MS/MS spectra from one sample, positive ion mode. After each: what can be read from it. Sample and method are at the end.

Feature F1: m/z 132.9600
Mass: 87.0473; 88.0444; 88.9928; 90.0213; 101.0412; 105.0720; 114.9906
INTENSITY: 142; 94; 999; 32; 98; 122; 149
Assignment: Likely inorganic or metal-containing ion. This scan alone may not settle the call. Elutes at 1.4 min.

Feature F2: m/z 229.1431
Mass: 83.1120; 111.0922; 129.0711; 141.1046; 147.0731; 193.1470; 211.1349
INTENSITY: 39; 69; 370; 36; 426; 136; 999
annotation: -; -; C10H9+ (C2H12O4 lost); -; -; -; C12H19O3+ (H2O lost)
Assignment: Ion formula probably C12H21O4+. This scan alone may not settle the call. Elutes at 1.4 min.

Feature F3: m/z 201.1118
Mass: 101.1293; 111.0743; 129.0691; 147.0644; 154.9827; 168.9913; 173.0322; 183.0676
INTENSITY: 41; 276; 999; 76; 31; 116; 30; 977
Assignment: Ion formula probably C10H17O4+. This scan alone may not settle the call. Much of the strong signal is not assigned to this ion. Elutes at 1.4 min.

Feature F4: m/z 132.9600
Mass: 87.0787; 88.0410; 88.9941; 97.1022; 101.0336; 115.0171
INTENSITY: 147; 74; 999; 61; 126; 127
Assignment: Likely inorganic or metal-containing ion. This scan alone may not settle the call. Elutes at 1.4 min.

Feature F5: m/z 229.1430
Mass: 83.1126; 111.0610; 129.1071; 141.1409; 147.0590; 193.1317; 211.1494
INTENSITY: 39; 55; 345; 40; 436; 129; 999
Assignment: The ion is C12H21O4+. This scan alone may not settle the call. Much of the strong signal is not assigned to this ion. Elutes at 1.4 min.

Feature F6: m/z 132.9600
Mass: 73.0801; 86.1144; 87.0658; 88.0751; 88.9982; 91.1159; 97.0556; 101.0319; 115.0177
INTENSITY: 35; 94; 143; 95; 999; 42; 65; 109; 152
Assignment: Likely inorganic or metal-containing ion. This scan alone may not settle the call. Elutes at 1.4 min.

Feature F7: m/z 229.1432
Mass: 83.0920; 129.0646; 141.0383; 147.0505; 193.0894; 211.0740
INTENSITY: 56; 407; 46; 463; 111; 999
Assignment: Ion formula probably C12H21O4+. This scan alone may not settle the call. Much of the strong signal is not assigned to this ion. Elutes at 1.4 min.

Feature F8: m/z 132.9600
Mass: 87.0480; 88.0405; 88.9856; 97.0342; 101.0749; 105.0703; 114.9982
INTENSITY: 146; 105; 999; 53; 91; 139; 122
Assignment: Likely inorganic or metal-containing ion. Elutes at 1.4 min.

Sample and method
Instrument: LTQ Orbitrap Velos (Thermo Scientific)
Study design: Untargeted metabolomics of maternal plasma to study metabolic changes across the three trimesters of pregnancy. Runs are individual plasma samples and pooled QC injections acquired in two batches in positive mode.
Run type: pooled QC
Dataset: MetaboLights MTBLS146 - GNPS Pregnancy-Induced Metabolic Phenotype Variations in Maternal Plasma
